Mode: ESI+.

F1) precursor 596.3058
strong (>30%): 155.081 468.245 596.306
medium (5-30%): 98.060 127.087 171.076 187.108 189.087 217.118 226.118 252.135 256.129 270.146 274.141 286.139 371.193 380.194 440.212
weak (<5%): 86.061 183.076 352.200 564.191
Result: Likely formula C26H41N7O9 ([M+H]+, ion C26H42N7O9+). Class: Polypeptides. A better scan would help confirm this. Confidence 0.91. tR 60 s.
Peak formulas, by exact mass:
- 596.306 precursor
- 468.245 C21H34N5O7+
- 440.212 C14H30N7O9+
- 380.194 C17H26N5O5+
- 371.193 C16H27N4O6+
- 286.139 C12H20N3O5+
- 252.135 C12H18N3O3+
- 226.118 C10H16N3O3+
- 217.118 C9H17N2O4+
- 189.087 C7H13N2O4+
- 187.108 C8H15N2O3+
- 171.076 C7H11N2O3+
- 155.081 C7H11N2O2+
- 127.087 C6H11N2O+
- 98.060 C5H8NO+
Ranked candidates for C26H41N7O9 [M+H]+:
- CC(N)C(=O)NCC(=O)N1CCCC1C(=O)N1CCCC1C(=O)NCC(=O)N1CCCC1C(=O)NC(C(=O)O)C(C)O (in silico) (12%)
- not listed (88%)

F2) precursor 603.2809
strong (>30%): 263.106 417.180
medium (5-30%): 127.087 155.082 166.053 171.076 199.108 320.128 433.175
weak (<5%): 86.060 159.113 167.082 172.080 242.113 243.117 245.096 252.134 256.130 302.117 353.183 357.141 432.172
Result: Likely formula C25H42N6O9S ([M+H]+, ion C25H43N6O9S+). Class: Polypeptides. Confidence 0.75. tR 60 s.
Peak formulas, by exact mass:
- 433.175 C17H29N4O7S+
- 417.180 C17H29N4O6S+
- 353.183 C16H25N4O5+
- 199.108 C9H15N2O3+
- 171.076 C7H11N2O3+
- 166.053 C5H12NO3S+
- 155.082 C7H11N2O2+
- 127.087 C6H11N2O+

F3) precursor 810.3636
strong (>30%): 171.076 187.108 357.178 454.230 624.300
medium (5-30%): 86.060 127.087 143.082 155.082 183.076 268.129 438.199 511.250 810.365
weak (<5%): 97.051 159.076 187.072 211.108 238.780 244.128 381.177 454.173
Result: Likely formula C34H51N9O14 ([M+H]+, ion C34H52N9O14+). Confidence 0.75. tR 61 s.
Peak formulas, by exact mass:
- 810.365 precursor
- 268.129 C12H18N3O4+
- 187.108 C8H15N2O3+
- 183.076 C8H11N2O3+
- 171.076 C7H11N2O3+
- 155.082 C7H11N2O2+
- 143.082 C6H11N2O2+
- 127.087 C6H11N2O+
- 86.060 C4H8NO+
Ranked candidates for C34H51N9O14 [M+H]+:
- CC(NC(=O)C1CCCN1C(=O)CNC(=O)C1CC(O)CN1C(=O)C1CCCN1C(=O)CNC(=O)C1CC(O)CN1C(=O)C(CCC(=O)O)NC(=O)CN)C(=O)O (in silico) (14%)
- not listed (86%)

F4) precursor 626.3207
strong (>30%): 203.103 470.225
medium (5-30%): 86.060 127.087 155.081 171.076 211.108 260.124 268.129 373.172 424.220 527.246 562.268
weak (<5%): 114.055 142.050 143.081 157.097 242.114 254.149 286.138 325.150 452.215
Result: Fragments with one fitting formula: 171.076 C7H11N2O3+, 155.081 C7H11N2O2+, 127.087 C6H11N2O+, 86.060 C4H8NO+. tR 62 s.

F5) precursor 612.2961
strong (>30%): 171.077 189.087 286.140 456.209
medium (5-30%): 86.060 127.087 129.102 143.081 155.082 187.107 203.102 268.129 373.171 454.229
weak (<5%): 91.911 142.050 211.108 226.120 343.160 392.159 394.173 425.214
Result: Fragments with one fitting formula: 171.077 C7H11N2O3+, 155.082 C7H11N2O2+, 143.081 C6H11N2O2+, 127.087 C6H11N2O+, 86.060 C4H8NO+. tR 63 s.

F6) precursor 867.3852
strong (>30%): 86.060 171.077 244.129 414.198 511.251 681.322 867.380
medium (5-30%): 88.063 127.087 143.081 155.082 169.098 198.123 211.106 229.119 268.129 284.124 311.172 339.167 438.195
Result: Tentative composition C36H55N10O15+. Confidence 0.54. tR 64 s.
Peak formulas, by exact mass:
- 867.380 precursor
- 284.124 C12H18N3O5+
- 268.129 C12H18N3O4+
- 244.129 C10H18N3O4+
- 229.119 C10H17N2O4+
- 198.123 C9H16N3O2+
- 171.077 C7H11N2O3+
- 169.098 C8H13N2O2+
- 155.082 C7H11N2O2+
- 143.081 C6H11N2O2+
- 127.087 C6H11N2O+
- 86.060 C4H8NO+

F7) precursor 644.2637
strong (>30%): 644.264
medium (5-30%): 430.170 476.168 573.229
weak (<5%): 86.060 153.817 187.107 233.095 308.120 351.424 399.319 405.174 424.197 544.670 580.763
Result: Likely formula C27H39N7O10 ([M+Na]+, ion C27H39N7NaO10+). This ion alone may not settle the call. Confidence 0.76. tR 64 s.
Peak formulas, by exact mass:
- 644.264 precursor
- 308.120 C9H18N5O7+
- 233.095 C15H14NaO+
- 187.107 C8H15N2O3+
- 86.060 C4H8NO+

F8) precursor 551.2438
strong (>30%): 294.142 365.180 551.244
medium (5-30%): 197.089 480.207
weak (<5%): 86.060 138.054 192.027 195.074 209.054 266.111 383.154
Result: Tentative composition C22H36N6NaO9+. Confidence 0.52. tR 65 s.
Peak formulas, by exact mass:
- 551.244 precursor
- 480.207 C19H31N5NaO8+
- 197.089 C7H14N2NaO3+

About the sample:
Organism or sample type: Bacillus amyloliquefaciens
Mass spectrometer: Q Exactive
Preparation in this study: Agar sections of colonies extracted; UHPLC C18 (Kinetex 50x2 mm) with water/acetonitrile formic acid gradient; Q Exactive positive mode DDA MS/MS.
Time: 48 h
Treatment: monoculture
Strain: FZB42
Medium: King's B agar
Study: PCL1606-amyloliquefaciens defin
Accession: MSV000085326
